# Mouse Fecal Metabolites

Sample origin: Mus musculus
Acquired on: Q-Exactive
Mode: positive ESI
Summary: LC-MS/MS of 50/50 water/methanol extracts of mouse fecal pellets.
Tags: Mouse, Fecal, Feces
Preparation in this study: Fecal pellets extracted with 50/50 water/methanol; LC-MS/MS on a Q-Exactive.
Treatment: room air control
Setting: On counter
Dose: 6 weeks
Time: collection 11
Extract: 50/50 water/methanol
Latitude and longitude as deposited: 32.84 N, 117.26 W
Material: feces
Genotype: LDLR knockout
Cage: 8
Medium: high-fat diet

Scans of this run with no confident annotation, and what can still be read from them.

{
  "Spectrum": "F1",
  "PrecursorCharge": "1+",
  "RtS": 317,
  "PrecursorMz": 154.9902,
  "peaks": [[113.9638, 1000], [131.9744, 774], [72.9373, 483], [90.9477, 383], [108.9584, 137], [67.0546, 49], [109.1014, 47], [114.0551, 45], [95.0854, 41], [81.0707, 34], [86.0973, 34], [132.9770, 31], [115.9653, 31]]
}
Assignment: Likely inorganic or metal-containing ion.

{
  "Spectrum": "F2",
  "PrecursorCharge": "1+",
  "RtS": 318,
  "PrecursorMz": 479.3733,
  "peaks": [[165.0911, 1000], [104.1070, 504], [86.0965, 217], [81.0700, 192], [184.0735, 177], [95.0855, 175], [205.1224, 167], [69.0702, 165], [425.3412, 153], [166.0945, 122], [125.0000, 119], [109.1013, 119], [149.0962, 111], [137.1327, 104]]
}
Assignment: Neutral losses: 3 H2O to 425.3412. Fragments with one fitting formula: 137.1327 C10H17+, 109.1013 C8H13+, 104.1070 C5H14NO+, 95.0855 C7H11+, 86.0965 C5H12N+, 81.0700 C6H9+, 69.0702 C5H9+.

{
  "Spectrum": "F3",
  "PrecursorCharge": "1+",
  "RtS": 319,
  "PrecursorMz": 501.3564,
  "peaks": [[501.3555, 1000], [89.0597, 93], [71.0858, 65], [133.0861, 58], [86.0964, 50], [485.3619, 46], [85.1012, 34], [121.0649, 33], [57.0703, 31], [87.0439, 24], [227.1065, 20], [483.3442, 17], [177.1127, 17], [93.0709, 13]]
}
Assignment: Neutral losses: H2O to 483.3442. Fragments with one fitting formula: 93.0709 C7H9+, 89.0597 C4H9O2+, 87.0439 C4H7O2+, 86.0964 C5H12N+, 85.1012 C6H13+, 71.0858 C5H11+, 57.0703 C4H9+.

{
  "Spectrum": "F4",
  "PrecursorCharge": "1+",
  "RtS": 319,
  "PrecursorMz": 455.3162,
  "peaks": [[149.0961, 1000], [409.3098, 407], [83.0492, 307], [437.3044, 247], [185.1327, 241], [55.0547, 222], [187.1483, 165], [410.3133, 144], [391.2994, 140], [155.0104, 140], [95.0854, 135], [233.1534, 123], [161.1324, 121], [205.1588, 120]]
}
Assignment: C29H43O4+; most likely C29H42O4 as [M+H]+. No structure assigned.
Peak assignments: 55.0547 C4H7+; 83.0492 C5H7O+; 95.0854 C7H11+; 149.0961 C10H13O+; 161.1324 C12H17+; 185.1327 C14H17+; 187.1483 C14H19+; 205.1588 C14H21O+; 233.1534 C15H21O2+; 391.2994 C28H39O+; 409.3098 C28H41O2+; 437.3044 C29H41O3+

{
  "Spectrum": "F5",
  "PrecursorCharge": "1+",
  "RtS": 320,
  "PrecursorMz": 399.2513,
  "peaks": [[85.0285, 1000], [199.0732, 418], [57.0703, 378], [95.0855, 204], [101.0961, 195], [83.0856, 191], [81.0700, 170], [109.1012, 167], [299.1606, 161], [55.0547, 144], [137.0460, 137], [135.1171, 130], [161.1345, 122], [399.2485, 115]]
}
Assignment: [M+H]+ of C18H39O7P, probably Tri(butoxyethyl)phosphate, CCCCOCCOP(=O)(OCCOCCCC)OCCOCCCC.
Peak assignments: 55.0547 C4H7+; 57.0703 C4H9+ (*CCCC); 81.0700 C6H9+; 83.0856 C6H11+; 85.0285 C4H5O2+; 95.0855 C7H11+; 101.0961 C6H13O+ (*CCOCCCC); 109.1012 C8H13+; 135.1171 C10H15+; 199.0732 C6H16O5P+; 299.1606 C12H28O6P+ (*OP(=O)(OCCOCCCC)OCCOCCCC); 399.2485 C18H40O7P+ (precursor)
Structure candidates for C18H39O7P [M+H]+, most likely first: Tri(butoxyethyl)phosphate, CCCCOCCOP(=O)(OCCOCCCC)OCCOCCCC 0.85; none of these 0.15

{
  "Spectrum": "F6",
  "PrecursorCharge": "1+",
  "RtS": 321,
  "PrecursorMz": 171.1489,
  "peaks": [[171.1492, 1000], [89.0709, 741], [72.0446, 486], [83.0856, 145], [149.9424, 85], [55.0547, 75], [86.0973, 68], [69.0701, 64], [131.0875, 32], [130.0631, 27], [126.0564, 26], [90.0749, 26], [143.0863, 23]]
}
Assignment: C9H19N2O+; most likely C9H18N2O as [M+H]+. No structure assigned.
Peak assignments: 55.0547 C4H7+; 69.0701 C5H9+; 72.0446 C3H6NO+; 83.0856 C6H11+; 86.0973 C5H12N+; 89.0709 C3H9N2O+; 171.1492 C9H19N2O+ (precursor)
Structure candidates for C9H18N2O [M+H]+, most likely first: 3-Cyclohexyl-1,1-dimethylurea, CN(C)C(=O)NC1CCCCC1 0.16; none of these 0.84

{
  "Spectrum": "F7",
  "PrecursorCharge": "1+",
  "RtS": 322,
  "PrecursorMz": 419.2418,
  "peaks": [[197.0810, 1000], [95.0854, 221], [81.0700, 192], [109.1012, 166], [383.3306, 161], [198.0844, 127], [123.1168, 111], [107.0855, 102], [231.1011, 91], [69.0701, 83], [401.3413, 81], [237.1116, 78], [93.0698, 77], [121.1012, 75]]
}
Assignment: C24H35O6+; most likely C24H34O6 as [M+H]+. No structure assigned. Likely class: Prenol lipids.
Peak assignments: 69.0701 C5H9+; 81.0700 C6H9+; 93.0698 C7H9+; 95.0854 C7H11+; 107.0855 C8H11+; 109.1012 C8H13+; 121.1012 C9H13+; 123.1168 C9H15+; 197.0810 C10H13O4+; 231.1011 C14H15O3+; 237.1116 C13H17O4+

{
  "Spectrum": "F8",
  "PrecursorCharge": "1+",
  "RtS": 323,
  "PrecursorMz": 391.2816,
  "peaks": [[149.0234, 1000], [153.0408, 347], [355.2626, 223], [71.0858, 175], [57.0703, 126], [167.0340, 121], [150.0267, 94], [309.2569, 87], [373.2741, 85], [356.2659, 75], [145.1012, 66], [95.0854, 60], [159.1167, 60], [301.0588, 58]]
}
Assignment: C24H39O4+; most likely C24H38O4 as [M+H]+. No structure assigned. This scan alone may not settle the call.
Peak assignments: 57.0703 C4H9+; 71.0858 C5H11+; 95.0854 C7H11+; 145.1012 C11H13+; 149.0234 C8H5O3+; 159.1167 C12H15+; 167.0340 C8H7O4+; 309.2569 C23H33+; 355.2626 C24H35O2+; 373.2741 C24H37O3+
Structure candidates for C24H38O4 [M+H]+, most likely first: 12-Ketolithocholic acid, CC(CCC(=O)O)C1CCC2C3CCC4CC(O)CCC4(C)C3CC(=O)C12C 0.20; 3alpha,7beta-Dihydroxy-5beta-chol-22-en-24-oic Acid, CC(C=CC(=O)O)C1CCC2C3C(O)CC4CC(O)CCC4(C)C3CCC12C 0.10; 3beta-Hydroxy-11-oxo-5beta-cholan-24-oic Acid, CC(CCC(=O)O)C1CCC2C3CCC4CC(O)CCC4(C)C3C(=O)CC12C 0.08; CC(CCC(=O)O)C1CCC2C3CC(=O)C4CC(O)CCC4(C)C3CCC12C 0.07; CC1CCC(=O)OC2CC3C4C(O)CC5CC(O)CCC5(C)C4CCC3(C)C12 0.04; none of these 0.51
